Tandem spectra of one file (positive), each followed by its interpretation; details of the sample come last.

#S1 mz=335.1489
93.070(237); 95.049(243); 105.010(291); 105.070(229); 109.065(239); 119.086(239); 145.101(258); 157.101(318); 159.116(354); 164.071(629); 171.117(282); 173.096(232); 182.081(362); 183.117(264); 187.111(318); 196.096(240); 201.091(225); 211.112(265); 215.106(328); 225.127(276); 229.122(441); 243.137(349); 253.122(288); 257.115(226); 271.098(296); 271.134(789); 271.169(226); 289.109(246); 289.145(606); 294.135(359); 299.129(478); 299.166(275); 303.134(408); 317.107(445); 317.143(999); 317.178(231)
Mass differences fit CH2O2 + H2O to 271.134, C6H10O5 to 173.096, C6H8O6 to 159.116. Small ions: 171.117 C13H15+, 159.116 C12H15+, 157.101 C12H13+, 145.101 C11H13+, 119.086 C9H11+, 109.065 C7H9O+, 105.070 C8H9+, 95.049 C6H7O+, 93.070 C7H9+. Formula: undetermined. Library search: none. RT = 293 s

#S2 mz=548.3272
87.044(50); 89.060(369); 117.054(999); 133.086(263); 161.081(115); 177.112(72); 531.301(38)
Likely COC(=O)COCCOCCOCCOCCOCCOCCOCCOCCOCCOCCO (C23H46O13, [M+NH4]+). Likely class: Carboxylic acids and derivatives. Estimated probability 0.73. RT = 296 s.
Peak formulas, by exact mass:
- 177.112: C8H17O4+ (piece *CCOCCOCCOCCO)
- 161.081: C7H13O4+
- 133.086: C6H13O3+ (piece *CCOCCOCCO)
- 117.054: C5H9O3+
- 89.060: C4H9O2+ (piece *CCOCCO)
- 87.044: C4H7O2+
Possible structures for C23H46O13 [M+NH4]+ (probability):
- COC(=O)COCCOCCOCCOCCOCCOCCOCCOCCOCCOCCO: 73%
- O=C(O)CCOCCOCCOCCOCCOCCOCCOCCOCCOCCOCCO: 4%
- none of these: 23%

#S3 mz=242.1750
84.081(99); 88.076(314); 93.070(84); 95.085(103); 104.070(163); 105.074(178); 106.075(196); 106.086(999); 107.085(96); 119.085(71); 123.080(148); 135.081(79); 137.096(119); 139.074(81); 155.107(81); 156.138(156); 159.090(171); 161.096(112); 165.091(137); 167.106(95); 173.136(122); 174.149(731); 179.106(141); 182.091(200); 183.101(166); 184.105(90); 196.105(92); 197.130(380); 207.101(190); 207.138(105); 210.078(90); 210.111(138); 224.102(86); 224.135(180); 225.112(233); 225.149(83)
Tentative composition C13H24NO3+. Estimated probability 0.83. RT = 297 s.
Peak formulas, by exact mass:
- 225.149: C13H21O3+ loss of NH3
- 207.138: C13H19O2+ loss of H2O + NH3
- 183.101: C10H15O3+ loss of C3H9N
- 179.106: C11H15O2+ loss of C2H9NO
- 174.149: C9H20NO2+ loss of C4H4O
- 167.106: C10H15O2+ loss of C3H9NO
- 165.091: C10H13O2+ loss of C3H11NO
- 161.096: C11H13O+ loss of C2H11NO2
- 156.138: C9H18NO+ loss of C4H6O2
- 155.107: C9H15O2+ loss of C4H9NO
- 139.074: C8H11O2+ loss of C5H13NO
- 137.096: C9H13O+ loss of C4H11NO2
- 123.080: C8H11O+ loss of C5H13NO2
- 119.085: C9H11+ loss of C4H13NO3
- 107.085: C8H11+ loss of C5H13NO3
- 95.085: C7H11+ loss of C6H13NO3
- 93.070: C7H9+ loss of C6H15NO3

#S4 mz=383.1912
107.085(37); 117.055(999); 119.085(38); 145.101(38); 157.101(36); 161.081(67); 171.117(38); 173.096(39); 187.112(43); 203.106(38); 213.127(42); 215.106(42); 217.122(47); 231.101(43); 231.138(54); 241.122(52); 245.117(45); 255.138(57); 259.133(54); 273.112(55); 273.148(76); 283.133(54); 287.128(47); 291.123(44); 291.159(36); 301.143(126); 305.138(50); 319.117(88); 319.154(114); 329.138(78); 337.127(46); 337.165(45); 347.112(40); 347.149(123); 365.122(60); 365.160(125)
Tentatively COC(=O)COCCOCCOCCOCCOCCOCC(=O)OC or a related isomer (C16H30O10, [M+H]+). Estimated probability 0.50. RT = 302 s.
Peak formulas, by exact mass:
- 231.138: C15H19O2+ loss of CH12O8
- 217.122: C14H17O2+ loss of C2H14O8
- 187.112: C13H15O+ loss of C3H16O9
- 161.081: C7H13O4+
- 117.055: C5H9O3+
Possible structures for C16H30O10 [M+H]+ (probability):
- COC(=O)COCCOCCOCCOCCOCCOCC(=O)OC: 19%
- O=C(O)CCOCCOCCOCCOCCOCCOCCC(=O)O: 9%
- none of these: 72%

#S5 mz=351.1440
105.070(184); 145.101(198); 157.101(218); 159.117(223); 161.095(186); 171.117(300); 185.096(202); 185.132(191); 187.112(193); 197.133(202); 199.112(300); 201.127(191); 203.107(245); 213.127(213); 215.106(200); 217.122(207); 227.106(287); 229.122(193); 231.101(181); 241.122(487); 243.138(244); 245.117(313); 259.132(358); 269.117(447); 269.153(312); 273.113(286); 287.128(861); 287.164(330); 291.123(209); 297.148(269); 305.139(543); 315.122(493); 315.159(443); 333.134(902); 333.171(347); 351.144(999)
Likely formula C18H22O7 ([M+H]+, ion C18H23O7+). Estimated probability 0.88. RT = 304 s.
Peak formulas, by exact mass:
- 351.144: C18H23O7+ precursor
- 315.122: C18H19O5+ loss of 2 H2O
- 305.139: C17H21O5+ loss of CH2O2
- 287.128: C17H19O4+ loss of CH2O2 + H2O
- 273.113: C16H17O4+ loss of C2H6O3
- 269.117: C17H17O3+ loss of CH6O4
- 259.132: C16H19O3+ loss of C2H4O4
- 245.117: C15H17O3+ loss of C3H6O4
- 243.138: C16H19O2+ loss of C2H4O5
- 241.122: C16H17O2+ loss of C2H6O5
- 231.101: C14H15O3+ loss of C4H8O4
- 229.122: C15H17O2+ loss of C3H6O5
- 227.106: C15H15O2+ loss of C3H8O5
- 217.122: C14H17O2+ loss of C4H6O5
- 215.106: C14H15O2+ loss of C4H8O5
- 213.127: C15H17O+ loss of C3H6O6
- 203.107: C13H15O2+ loss of C5H8O5
- 201.127: C14H17O+ loss of C4H6O6
- 199.112: C14H15O+ loss of C4H8O6
- 197.133: C15H17+ loss of C3H6O7
- 187.112: C13H15O+ loss of C5H8O6
- 185.132: C14H17+ loss of C4H6O7
- 185.096: C13H13O+ loss of C5H10O6
- 171.117: C13H15+ loss of C5H8O7
- 161.095: C11H13O+ loss of C7H10O6
- 159.117: C12H15+ loss of C6H8O7
- 157.101: C12H13+ loss of C6H10O7
- 145.101: C11H13+
- 105.070: C8H9+

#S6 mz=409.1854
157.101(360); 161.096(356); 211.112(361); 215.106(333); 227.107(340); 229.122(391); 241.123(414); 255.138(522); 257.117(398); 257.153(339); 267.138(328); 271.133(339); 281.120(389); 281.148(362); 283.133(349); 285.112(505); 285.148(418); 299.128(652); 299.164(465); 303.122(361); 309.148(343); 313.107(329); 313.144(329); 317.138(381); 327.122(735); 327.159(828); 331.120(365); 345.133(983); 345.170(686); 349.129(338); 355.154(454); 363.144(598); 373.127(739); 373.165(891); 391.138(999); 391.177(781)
Likely formula C21H28O8 ([M+H]+, ion C21H29O8+). Estimated probability 0.89. RT = 306 s.
Peak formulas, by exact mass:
- 373.165: C21H25O6+ loss of 2 H2O
- 363.144: C19H23O7+ loss of C2H6O
- 355.154: C21H23O5+ loss of 3 H2O
- 349.129: C18H21O7+ loss of C3H8O
- 345.170: C20H25O5+ loss of CH2O2 + H2O
- 345.133: C19H21O6+ loss of C2H8O2
- 327.159: C20H23O4+ loss of CH6O4
- 327.122: C19H19O5+ loss of C2H10O3
- 317.138: C18H21O5+ loss of C3H8O3
- 313.144: C19H21O4+ loss of C2H8O4
- 313.107: C18H17O5+ loss of C3H12O3
- 309.148: C20H21O3+ loss of CH8O5
- 303.122: C17H19O5+ loss of C4H10O3
- 299.164: C19H23O3+ loss of C2H6O5
- 299.128: C18H19O4+ loss of C3H10O4
- 285.148: C18H21O3+ loss of C3H8O5
- 283.133: C18H19O3+ loss of C3H10O5
- 271.133: C17H19O3+ loss of C4H10O5
- 267.138: C18H19O2+ loss of C3H10O6
- 257.153: C17H21O2+ loss of C4H8O6
- 257.117: C16H17O3+ loss of C5H12O5
- 255.138: C17H19O2+ loss of C4H10O6
- 241.123: C16H17O2+ loss of C5H12O6
- 229.122: C15H17O2+ loss of C6H12O6
- 227.107: C15H15O2+ loss of C6H14O6
- 215.106: C14H15O2+ loss of C7H14O6
- 211.112: C15H15O+ loss of C6H14O7
- 161.096: C11H13O+
- 157.101: C12H13+

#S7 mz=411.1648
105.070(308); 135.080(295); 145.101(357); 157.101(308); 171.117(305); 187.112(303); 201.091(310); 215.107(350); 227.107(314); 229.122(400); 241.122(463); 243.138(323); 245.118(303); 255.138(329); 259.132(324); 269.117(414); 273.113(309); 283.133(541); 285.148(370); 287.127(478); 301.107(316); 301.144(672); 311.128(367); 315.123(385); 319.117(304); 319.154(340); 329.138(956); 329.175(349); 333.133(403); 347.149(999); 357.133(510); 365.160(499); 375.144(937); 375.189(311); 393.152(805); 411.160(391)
Tentatively Bruceine D, CC1=CC(=O)C(O)C2(C)C1CC1OC(=O)C(O)C3(O)C4(C)OCC13C2C(O)C4O or a related isomer (C20H26O9, [M+H]+). Estimated probability 0.70. RT = 308 s.
Peak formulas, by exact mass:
- 411.160: C20H27O9+ precursor
- 375.144: C20H23O7+ loss of 2 H2O
- 357.133: C20H21O6+ loss of 3 H2O
- 347.149: C19H23O6+ loss of CH2O2 + H2O
- 333.133: C18H21O6+ loss of C2H6O3
- 329.138: C19H21O5+ loss of CH6O4
- 319.154: C18H23O5+ loss of C2H4O4
- 319.117: C17H19O6+ loss of C3H8O3
- 315.123: C18H19O5+ loss of C2H8O4
- 311.128: C19H19O4+ loss of CH8O5
- 301.144: C18H21O4+ loss of C2H6O5
- 301.107: C17H17O5+ loss of C3H10O4
- 287.127: C17H19O4+ loss of C3H8O5
- 285.148: C18H21O3+ loss of C2H6O6
- 283.133: C18H19O3+ loss of C2H8O6
- 273.113: C16H17O4+ loss of C4H10O5
- 269.117: C17H17O3+ loss of C3H10O6
- 259.132: C16H19O3+ loss of C4H8O6
- 255.138: C17H19O2+ loss of C3H8O7
- 245.118: C15H17O3+ loss of C5H10O6
- 243.138: C16H19O2+ loss of C4H8O7
- 241.122: C16H17O2+ loss of C4H10O7
- 229.122: C15H17O2+ loss of C5H10O7
- 227.107: C15H15O2+ loss of C5H12O7
- 215.107: C14H15O2+ loss of C6H12O7
- 201.091: C13H13O2+
- 187.112: C13H15O+
- 171.117: C13H15+
- 157.101: C12H13+
- 145.101: C11H13+
- 135.080: C9H11O+
- 105.070: C8H9+

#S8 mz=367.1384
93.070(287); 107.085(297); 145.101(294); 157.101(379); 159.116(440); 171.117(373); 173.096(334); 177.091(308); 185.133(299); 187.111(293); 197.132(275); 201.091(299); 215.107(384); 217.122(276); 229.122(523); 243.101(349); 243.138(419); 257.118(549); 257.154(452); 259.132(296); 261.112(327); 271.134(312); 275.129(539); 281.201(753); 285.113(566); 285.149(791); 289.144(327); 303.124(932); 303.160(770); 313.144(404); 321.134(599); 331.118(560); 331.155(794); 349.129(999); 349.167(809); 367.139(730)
Likely formula C18H22O8 ([M+H]+, ion C18H23O8+). Estimated probability 0.87. RT = 308 s.
Peak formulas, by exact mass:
- 367.139: C18H23O8+ precursor
- 331.118: C18H19O6+ loss of 2 H2O
- 261.112: C15H17O4+ loss of C3H6O4
- 259.132: C16H19O3+ loss of C2H4O5
- 257.118: C16H17O3+ loss of C2H6O5
- 243.138: C16H19O2+ loss of C2H4O6
- 243.101: C15H15O3+ loss of C3H8O5
- 229.122: C15H17O2+ loss of C3H6O6
- 217.122: C14H17O2+ loss of C4H6O6
- 215.107: C14H15O2+ loss of C4H8O6
- 201.091: C13H13O2+ loss of C5H10O6
- 197.132: C15H17+ loss of C3H6O8
- 187.111: C13H15O+ loss of C5H8O7
- 185.133: C14H17+ loss of C4H6O8
- 177.091: C11H13O2+ loss of C7H10O6
- 173.096: C12H13O+ loss of C6H10O7
- 171.117: C13H15+ loss of C5H8O8
- 159.116: C12H15+
- 157.101: C12H13+
- 145.101: C11H13+
- 107.085: C8H11+
- 93.070: C7H9+

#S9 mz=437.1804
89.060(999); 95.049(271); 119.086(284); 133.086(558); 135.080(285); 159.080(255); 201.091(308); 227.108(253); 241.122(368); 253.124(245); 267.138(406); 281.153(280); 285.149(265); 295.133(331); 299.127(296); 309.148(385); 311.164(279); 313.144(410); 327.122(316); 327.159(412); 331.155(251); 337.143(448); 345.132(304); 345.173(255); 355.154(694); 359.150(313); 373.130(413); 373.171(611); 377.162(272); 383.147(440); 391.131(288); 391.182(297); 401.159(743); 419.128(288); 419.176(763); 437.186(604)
Mass differences fit 2 H2O to 401.159. Small ions: 135.080 C9H11O+, 133.086 C6H13O3+, 119.086 C9H11+, 95.049 C6H7O+, 89.060 C4H9O2+. Formula: undetermined. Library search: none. RT = 310 s

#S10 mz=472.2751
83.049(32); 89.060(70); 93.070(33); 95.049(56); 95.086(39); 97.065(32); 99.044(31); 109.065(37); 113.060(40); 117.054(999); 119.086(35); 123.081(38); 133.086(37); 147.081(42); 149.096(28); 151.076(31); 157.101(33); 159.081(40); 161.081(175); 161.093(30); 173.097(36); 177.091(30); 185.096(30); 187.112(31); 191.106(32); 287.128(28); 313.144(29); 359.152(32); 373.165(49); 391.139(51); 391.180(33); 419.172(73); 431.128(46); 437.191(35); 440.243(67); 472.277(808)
Tentative composition C20H42NO11+. Estimated probability 0.58. RT = 314 s.
Peak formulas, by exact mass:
- 472.277: C20H42NO11+ precursor
- 161.081: C7H13O4+
- 159.081: C11H11O+
- 147.081: C10H11O+
- 117.054: C5H9O3+
- 95.049: C6H7O+
- 89.060: C4H9O2+
Possible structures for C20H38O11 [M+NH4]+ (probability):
- CCOC1OC(OC)C(OC)C(OC)C1OC1OC(COC)C(OC)C(OC)C1OC: 5%
- Methyl cellulose, COCC1OC(OC2C(COC)OC(OC)C(OC)C2OC)C(OC)C(OC)C1OC: 4%
- COCC1OC(OC2(COC)OC(COC)C(OC)C2OC)C(OC)C(OC)C1OC: 3%
- none of these: 88%

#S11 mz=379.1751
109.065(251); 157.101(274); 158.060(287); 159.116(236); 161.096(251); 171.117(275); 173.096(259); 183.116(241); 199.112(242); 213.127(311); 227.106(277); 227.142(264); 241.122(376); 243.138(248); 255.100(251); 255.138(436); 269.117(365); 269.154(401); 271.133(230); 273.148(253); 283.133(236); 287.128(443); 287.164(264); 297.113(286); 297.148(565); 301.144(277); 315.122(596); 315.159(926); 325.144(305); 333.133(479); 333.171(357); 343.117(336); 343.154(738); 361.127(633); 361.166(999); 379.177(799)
Mass differences fit 2 H2O to 343.154, CH2O2 to 333.171, C2H6O to 333.133, CH2O2 + H2O to 315.159. Small ions: 171.117 C13H15+, 159.116 C12H15+, 157.101 C12H13+, 109.065 C7H9O+. Formula: undetermined. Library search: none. RT = 317 s

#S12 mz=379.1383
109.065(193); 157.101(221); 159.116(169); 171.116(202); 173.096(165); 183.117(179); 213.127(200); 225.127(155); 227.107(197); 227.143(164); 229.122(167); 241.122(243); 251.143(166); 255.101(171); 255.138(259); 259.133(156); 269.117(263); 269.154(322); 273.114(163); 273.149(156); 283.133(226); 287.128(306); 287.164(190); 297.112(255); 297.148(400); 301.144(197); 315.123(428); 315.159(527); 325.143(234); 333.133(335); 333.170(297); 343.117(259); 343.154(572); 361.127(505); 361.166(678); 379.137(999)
Composition C19H23O8+; not identified further. Estimated probability 0.98. RT = 318 s.
Peak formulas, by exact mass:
- 379.137: C19H23O8+ precursor
- 361.127: C19H21O7+ loss of H2O
- 343.117: C19H19O6+ loss of 2 H2O
- 333.133: C18H21O6+ loss of CH2O2
- 315.123: C18H19O5+ loss of CH2O2 + H2O
- 297.112: C18H17O4+ loss of CH6O4
- 287.128: C17H19O4+ loss of C2H4O4
- 283.133: C18H19O3+ loss of CH4O5
- 273.149: C17H21O3+ loss of C2H2O5
- 269.117: C17H17O3+ loss of C2H6O5
- 259.133: C16H19O3+ loss of C3H4O5
- 255.138: C17H19O2+ loss of C2H4O6
- 255.101: C16H15O3+ loss of C3H8O5
- 241.122: C16H17O2+ loss of C3H6O6
- 229.122: C15H17O2+ loss of C4H6O6
- 227.143: C16H19O+ loss of C3H4O7
- 227.107: C15H15O2+ loss of C4H8O6
- 225.127: C16H17O+ loss of C3H6O7
- 213.127: C15H17O+ loss of C4H6O7
- 183.117: C14H15+ loss of C5H8O8
- 173.096: C12H13O+
- 171.116: C13H15+
- 159.116: C12H15+
- 157.101: C12H13+
- 109.065: C7H9O+

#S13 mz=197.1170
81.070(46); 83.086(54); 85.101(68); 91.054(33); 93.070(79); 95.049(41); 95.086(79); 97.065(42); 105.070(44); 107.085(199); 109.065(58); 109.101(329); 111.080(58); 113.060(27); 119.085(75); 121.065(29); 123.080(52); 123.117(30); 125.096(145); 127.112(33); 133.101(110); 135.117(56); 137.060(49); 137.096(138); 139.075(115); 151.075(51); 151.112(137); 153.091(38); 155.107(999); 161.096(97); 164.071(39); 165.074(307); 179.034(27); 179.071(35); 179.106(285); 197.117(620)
Tentatively Loliolide, CC1(C)CC(O)CC2(C)OC(=O)C=C12 (C11H16O3, [M+H]+). Estimated probability 0.54. RT = 318 s.
Peak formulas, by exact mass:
- 197.117: C11H17O3+ precursor
- 179.106: C11H15O2+ loss of H2O
- 161.096: C11H13O+ loss of 2 H2O
- 155.107: C9H15O2+ loss of C2H2O
- 151.112: C10H15O+ loss of CH2O2
- 151.075: C9H11O2+ loss of C2H6O
- 139.075: C8H11O2+ loss of C3H6O
- 137.096: C9H13O+ loss of C2H4O2
- 137.060: C8H9O2+ loss of C3H8O
- 135.117: C10H15+ loss of CH2O3
- 133.101: C10H13+ loss of CH2O2 + H2O
- 125.096: C8H13O+ loss of C3H4O2
- 123.080: C8H11O+ loss of C3H6O2
- 119.085: C9H11+ loss of C2H6O3
- 111.080: C7H11O+ loss of C4H6O2
- 109.101: C8H13+ loss of C3H4O3
- 109.065: C7H9O+ loss of C4H8O2
- 107.085: C8H11+ loss of C3H6O3
- 105.070: C8H9+ loss of C3H8O3
- 97.065: C6H9O+ loss of C5H8O2
- 95.086: C7H11+ loss of C4H6O3
- 95.049: C6H7O+ loss of C5H10O2
- 93.070: C7H9+ loss of C4H8O3
- 85.101: C6H13+ loss of C5H4O3
- 83.086: C6H11+ loss of C5H6O3
- 81.070: C6H9+ loss of C5H8O3
Possible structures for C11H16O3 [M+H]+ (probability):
- Loliolide, CC1(C)CC(O)CC2(C)OC(=O)C=C12: 54%
- 2-acetyl-4,4,6-trimethylcyclohexane-1,3-dione, CC(=O)C1C(=O)C(C)CC(C)(C)C1=O: 3%
- none of these: 43%

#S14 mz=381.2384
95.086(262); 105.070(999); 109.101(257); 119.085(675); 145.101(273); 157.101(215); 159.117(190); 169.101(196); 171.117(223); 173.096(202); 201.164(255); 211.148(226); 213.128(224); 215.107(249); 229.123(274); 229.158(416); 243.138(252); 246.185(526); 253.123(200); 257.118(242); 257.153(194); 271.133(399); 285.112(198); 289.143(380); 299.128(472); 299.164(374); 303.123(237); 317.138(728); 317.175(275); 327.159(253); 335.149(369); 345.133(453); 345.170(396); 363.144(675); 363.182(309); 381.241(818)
Small ions: 171.117 C13H15+, 169.101 C13H13+, 159.117 C12H15+, 157.101 C12H13+, 145.101 C11H13+, 119.085 C9H11+, 109.101 C8H13+, 105.070 C8H9+, 95.086 C7H11+. Formula: undetermined. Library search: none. RT = 323 s

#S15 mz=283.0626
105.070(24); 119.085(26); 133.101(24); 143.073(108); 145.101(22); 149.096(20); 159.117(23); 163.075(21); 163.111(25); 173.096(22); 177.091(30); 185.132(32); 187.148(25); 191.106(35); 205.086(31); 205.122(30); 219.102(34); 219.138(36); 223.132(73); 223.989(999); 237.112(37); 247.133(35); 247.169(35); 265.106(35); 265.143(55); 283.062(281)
Mass differences fit C3H9N to 223.989. Tentative formulas, best first: C16H12ClN2O+ 0.34. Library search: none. RT = 329 s

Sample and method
Source given for the study: environmental samples
Acquired on: Q Exactive
Study design: Ocean dissolved organic matter (DOM) from a coastal pier was extracted on PPL sorbent at different sample pH values to optimize extraction. Duplicate extractions at pH 3 to 6 are compared, with blanks included.
Preparation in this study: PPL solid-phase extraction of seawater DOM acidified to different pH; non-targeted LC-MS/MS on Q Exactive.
Run details: material: seawater dissolved organic matter; treatment: sample pH 5 before extraction; extract: PPL solid-phase extraction at pH 5; setting: coastal pier, seawater
Title: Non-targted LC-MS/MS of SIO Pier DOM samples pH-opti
